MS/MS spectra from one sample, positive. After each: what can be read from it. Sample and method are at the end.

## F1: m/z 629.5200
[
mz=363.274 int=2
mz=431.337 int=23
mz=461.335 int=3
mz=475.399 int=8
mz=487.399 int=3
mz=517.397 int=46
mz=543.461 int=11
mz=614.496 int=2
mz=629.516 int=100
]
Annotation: Reads as inorganic or metal-containing ion. This scan alone may not settle the call. (p = 0.78). Retention time: 2131 s.

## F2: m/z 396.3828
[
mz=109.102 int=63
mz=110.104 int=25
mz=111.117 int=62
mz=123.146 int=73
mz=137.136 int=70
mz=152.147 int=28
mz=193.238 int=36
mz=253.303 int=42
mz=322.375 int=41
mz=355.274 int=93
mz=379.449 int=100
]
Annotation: Ion formula probably C25H50NO2+. Some main peaks are unassigned, so the spectrum may be mixed. Retention time: 2133 s.

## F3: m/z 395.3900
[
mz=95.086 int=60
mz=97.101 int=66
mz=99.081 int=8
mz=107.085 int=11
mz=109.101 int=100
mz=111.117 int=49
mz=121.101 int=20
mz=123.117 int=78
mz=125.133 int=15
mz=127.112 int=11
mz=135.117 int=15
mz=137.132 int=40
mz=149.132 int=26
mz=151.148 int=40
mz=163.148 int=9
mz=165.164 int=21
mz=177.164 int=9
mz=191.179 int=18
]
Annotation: C26H51O2+; most likely C26H50O2 as [M+H]+. No structure assigned. (p = 0.80). Retention time: 2133 s.
Annotated peaks: 95.086 = C7H11+ | 97.101 = C7H13+ | 99.081 = C6H11O+ | 107.085 = C8H11+ | 109.101 = C8H13+ | 111.117 = C8H15+ | 121.101 = C9H13+ | 123.117 = C9H15+ | 125.133 = C9H17+ | 127.112 = C8H15O+ | 135.117 = C10H15+ | 137.132 = C10H17+ | 149.132 = C11H17+ | 151.148 = C11H19+ | 163.148 = C12H19+ | 165.164 = C12H21+ | 177.164 = C13H21+ | 191.179 = C14H23+

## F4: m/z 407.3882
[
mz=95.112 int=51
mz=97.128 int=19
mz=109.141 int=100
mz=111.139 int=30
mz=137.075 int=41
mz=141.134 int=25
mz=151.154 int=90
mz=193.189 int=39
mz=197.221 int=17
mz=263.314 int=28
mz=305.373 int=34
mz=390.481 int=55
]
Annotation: Ion formula C27H51O2+; adduct and structure open. This scan alone may not settle the call. Some main peaks are unassigned, so the spectrum may be mixed. Retention time: 2134 s.

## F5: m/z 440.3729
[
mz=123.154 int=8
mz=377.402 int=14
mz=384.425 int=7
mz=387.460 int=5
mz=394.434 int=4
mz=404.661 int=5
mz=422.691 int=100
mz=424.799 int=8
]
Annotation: Ion formula probably C26H50NO4+. This scan alone may not settle the call. Some main peaks are unassigned, so the spectrum may be mixed. Retention time: 2136 s.

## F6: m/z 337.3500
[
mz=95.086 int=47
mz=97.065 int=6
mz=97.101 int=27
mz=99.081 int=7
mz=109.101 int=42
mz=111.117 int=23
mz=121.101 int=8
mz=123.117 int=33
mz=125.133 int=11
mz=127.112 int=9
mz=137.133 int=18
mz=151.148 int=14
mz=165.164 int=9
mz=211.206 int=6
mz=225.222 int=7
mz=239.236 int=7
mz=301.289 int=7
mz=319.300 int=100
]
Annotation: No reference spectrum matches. No confident formula. Fragments with one fitting formula: 137.133 C10H17+, 125.133 C9H17+, 123.117 C9H15+, 121.101 C9H13+, 111.117 C8H15+, 109.101 C8H13+, 97.101 C7H13+, 95.086 C7H11+. Retention time: 2136 s.

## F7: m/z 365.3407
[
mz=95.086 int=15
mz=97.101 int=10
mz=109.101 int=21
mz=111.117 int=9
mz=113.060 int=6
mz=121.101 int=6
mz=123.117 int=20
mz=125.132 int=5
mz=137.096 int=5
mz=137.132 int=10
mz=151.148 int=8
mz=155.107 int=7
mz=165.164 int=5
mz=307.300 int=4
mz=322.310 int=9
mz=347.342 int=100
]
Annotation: Ion formula C24H45O2+; adduct and structure open. This scan alone may not settle the call. Retention time: 2137 s.

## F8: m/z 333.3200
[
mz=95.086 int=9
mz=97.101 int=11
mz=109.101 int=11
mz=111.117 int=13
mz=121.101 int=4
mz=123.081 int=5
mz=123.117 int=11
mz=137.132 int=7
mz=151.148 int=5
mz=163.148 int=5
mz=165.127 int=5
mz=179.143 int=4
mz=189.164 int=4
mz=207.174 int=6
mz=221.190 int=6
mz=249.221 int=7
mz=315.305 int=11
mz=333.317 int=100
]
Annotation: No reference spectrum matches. No confident formula. Fragments with one fitting formula: 123.117 C9H15+, 121.101 C9H13+, 111.117 C8H15+, 109.101 C8H13+, 97.101 C7H13+, 95.086 C7H11+. Retention time: 2139 s.

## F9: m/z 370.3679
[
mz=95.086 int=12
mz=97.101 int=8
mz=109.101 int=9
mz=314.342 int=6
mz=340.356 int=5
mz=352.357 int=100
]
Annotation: [M+H]+ of C23H47NO2; a weak lead is 3-hydroxyoctadecanoyl amylamine, CCCCCCCCCCCCCCCC(O)CC(=O)NCCCCC or something close to it. (p = 0.55). Retention time: 2144 s.
Annotated peaks: 95.086 = C7H11+ | 97.101 = C7H13+ | 109.101 = C8H13+ | 314.342 = C20H44NO+ | 340.356 = C22H46NO+ | 352.357 = C23H46NO+

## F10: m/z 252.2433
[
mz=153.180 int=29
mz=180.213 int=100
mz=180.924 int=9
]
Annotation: Ion formula C15H30N3+; adduct and structure open. This scan alone may not settle the call. Some main peaks are unassigned, so the spectrum may be mixed. Retention time: 2145 s.

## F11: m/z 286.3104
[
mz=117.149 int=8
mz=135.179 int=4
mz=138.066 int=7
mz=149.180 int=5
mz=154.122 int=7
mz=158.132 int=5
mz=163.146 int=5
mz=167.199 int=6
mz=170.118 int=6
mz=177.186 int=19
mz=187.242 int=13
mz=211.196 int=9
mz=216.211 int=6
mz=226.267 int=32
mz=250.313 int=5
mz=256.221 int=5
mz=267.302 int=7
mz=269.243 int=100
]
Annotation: Ion formula probably C18H40NO+. This scan alone may not settle the call. Some main peaks are unassigned, so the spectrum may be mixed. Retention time: 2153 s.

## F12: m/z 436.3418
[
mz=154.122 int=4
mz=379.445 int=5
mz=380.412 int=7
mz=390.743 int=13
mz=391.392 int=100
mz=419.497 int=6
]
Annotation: Ion formula probably C26H46NO4+. This scan alone may not settle the call. Retention time: 2157 s.

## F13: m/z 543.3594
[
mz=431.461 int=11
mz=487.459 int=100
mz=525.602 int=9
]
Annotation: Ion formula probably C33H52O4P+. This scan alone may not settle the call. Some main peaks are unassigned, so the spectrum may be mixed. Retention time: 2158 s.

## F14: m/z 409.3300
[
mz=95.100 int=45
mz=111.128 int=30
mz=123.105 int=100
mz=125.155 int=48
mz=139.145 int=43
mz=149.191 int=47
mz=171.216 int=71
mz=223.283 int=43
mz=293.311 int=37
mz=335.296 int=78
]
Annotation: Ion formula probably C25H45O4+. This scan alone may not settle the call. Some main peaks are unassigned, so the spectrum may be mixed. Retention time: 2164 s.

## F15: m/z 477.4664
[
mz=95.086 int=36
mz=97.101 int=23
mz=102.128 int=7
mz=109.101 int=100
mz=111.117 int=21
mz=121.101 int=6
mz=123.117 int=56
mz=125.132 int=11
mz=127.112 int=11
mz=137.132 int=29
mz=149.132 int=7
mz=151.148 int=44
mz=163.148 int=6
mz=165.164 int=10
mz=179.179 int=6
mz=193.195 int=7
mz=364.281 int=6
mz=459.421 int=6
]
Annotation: Ion formula probably C32H61O2+. (p = 0.59). Retention time: 2164 s.
Annotated peaks: 95.086 = C7H11+ | 97.101 = C7H13+ | 109.101 = C8H13+ | 111.117 = C8H15+ | 121.101 = C9H13+ | 123.117 = C9H15+ | 125.132 = C9H17+ | 127.112 = C8H15O+ | 137.132 = C10H17+ | 149.132 = C11H17+ | 151.148 = C11H19+ | 163.148 = C12H19+ | 165.164 = C12H21+ | 179.179 = C13H23+ | 193.195 = C14H25+

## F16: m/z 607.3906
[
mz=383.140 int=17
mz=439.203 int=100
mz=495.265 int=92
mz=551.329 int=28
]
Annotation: C38H56O4P+; most likely C38H55O4P as [M+H]+. No structure assigned. Likely class: Organic phosphoric acids and derivatives. (p = 0.88). Retention time: 2166 s.
Annotated peaks: 383.140 = C22H24O4P+ | 439.203 = C26H32O4P+ | 495.265 = C30H40O4P+ | 551.329 = C34H48O4P+
Chance of each structure for C38H55O4P [M+H]+: CC(C)(C)c1ccc(OP(=O)(Oc2ccc(C(C)(C)C)cc2C(C)(C)C)Oc2ccc(C(C)(C)C)cc2C(C)(C)C)cc1 (in silico), p=0.16 | (2-tert-butylphenyl) bis(2,4-ditert-butylphenyl) phosphate, CC(C)(C)c1ccc(OP(=O)(Oc2ccccc2C(C)(C)C)Oc2ccc(C(C)(C)C)cc2C(C)(C)C)c(C(C)(C)C)c1, p=0.04 | something else, p=0.80

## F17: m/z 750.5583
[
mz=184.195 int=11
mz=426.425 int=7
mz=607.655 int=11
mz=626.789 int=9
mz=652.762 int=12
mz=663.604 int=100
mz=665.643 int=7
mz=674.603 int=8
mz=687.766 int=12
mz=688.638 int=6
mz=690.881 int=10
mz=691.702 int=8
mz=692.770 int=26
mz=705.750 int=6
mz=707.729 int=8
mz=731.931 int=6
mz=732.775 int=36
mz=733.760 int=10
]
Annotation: Ion formula probably C40H81NO9P+. This scan alone may not settle the call. Retention time: 2169 s.

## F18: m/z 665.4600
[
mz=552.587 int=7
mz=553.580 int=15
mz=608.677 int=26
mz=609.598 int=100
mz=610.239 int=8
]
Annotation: Ion formula probably C42H64O4P+. The selected precursor is its M+2 isotope peak. Retention time: 2171 s.

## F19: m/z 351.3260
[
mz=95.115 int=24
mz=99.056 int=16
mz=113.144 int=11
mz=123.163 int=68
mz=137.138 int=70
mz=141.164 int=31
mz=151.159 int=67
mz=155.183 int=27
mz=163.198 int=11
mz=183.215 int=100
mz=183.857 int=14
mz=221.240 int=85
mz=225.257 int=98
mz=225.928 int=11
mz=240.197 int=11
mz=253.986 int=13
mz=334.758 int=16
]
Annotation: Ion formula C23H43O2+; adduct and structure open. This scan alone may not settle the call. Some main peaks are unassigned, so the spectrum may be mixed. Retention time: 2176 s.

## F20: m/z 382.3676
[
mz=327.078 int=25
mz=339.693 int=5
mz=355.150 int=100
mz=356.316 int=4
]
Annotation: Ion formula probably C24H48NO2+. Some main peaks are unassigned, so the spectrum may be mixed. Retention time: 2179 s.

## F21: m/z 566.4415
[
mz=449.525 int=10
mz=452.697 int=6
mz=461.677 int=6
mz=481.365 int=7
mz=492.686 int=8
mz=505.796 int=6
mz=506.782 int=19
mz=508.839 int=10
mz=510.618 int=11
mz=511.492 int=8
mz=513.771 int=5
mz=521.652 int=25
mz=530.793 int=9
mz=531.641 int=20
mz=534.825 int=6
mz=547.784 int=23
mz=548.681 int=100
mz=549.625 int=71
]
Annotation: Ion formula probably C33H60NO6+. This scan alone may not settle the call. Some main peaks are unassigned, so the spectrum may be mixed. Retention time: 2183 s.

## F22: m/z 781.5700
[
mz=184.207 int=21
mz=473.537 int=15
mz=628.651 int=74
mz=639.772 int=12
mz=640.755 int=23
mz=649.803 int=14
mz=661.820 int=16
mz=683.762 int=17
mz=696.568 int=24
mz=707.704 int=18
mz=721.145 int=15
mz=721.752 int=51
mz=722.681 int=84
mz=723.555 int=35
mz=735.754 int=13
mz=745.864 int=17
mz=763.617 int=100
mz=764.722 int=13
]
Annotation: Ion formula probably C40H82N2O10P+. Some main peaks are unassigned, so the spectrum may be mixed. Retention time: 2185 s.

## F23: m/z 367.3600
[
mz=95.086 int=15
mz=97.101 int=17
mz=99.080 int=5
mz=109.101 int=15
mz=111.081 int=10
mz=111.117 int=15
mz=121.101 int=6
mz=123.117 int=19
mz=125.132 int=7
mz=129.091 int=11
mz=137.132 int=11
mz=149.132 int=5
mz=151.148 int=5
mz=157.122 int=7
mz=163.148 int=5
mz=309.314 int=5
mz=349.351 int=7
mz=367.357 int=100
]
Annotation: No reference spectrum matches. No confident formula. Precursor loses H2O to 349.351. Fragments with one fitting formula: 163.148 C12H19+, 151.148 C11H19+, 149.132 C11H17+, 137.132 C10H17+, 125.132 C9H17+, 123.117 C9H15+, 121.101 C9H13+, 111.117 C8H15+, 109.101 C8H13+, 97.101 C7H13+, 95.086 C7H11+. Retention time: 2186 s.

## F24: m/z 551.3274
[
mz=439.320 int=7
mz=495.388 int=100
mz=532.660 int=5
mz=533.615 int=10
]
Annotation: Ion formula C34H48O4P+; adduct and structure open. This scan alone may not settle the call. Retention time: 2189 s.

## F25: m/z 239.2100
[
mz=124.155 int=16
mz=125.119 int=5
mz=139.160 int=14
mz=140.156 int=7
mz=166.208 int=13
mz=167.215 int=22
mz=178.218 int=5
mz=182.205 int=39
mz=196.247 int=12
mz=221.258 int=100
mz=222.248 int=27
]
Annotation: Ion formula C14H27N2O+; adduct and structure open. This scan alone may not settle the call. Some main peaks are unassigned, so the spectrum may be mixed. Retention time: 2191 s.

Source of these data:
Organism or sample type: Homo sapiens
Mass spectrometer: LTQ Orbitrap Velos
Study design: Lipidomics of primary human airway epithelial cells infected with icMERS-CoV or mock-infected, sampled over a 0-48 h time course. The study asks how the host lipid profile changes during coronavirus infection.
Sample: material: primary human airway epithelial cells; treatment: icMERS-CoV infection; time: 24 h; method: lipidomics LC-MS/MS positive mode, HSS T3 column, LTQ Orbitrap Velos
Dataset: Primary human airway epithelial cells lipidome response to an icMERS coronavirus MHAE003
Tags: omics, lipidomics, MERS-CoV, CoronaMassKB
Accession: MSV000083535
